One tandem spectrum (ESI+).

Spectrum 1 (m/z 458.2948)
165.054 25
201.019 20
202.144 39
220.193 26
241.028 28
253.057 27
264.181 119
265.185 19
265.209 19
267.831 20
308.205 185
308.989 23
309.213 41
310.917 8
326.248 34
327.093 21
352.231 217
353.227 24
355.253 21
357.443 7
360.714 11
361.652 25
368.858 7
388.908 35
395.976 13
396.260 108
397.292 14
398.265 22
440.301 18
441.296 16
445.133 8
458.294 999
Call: Formula candidates: C24H44NO5S+ 0.31. Elutes at 125 s.

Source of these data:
Sample origin: Homo sapiens
Acquired on: maXis
Sample: material: facial skin swab; extract: ethanol-water 1:1; method: C18 reverse phase, ESI positive, maXis; clinical group: healthy
Data set: Shiseido skin samples
Keywords: skin, beauty products
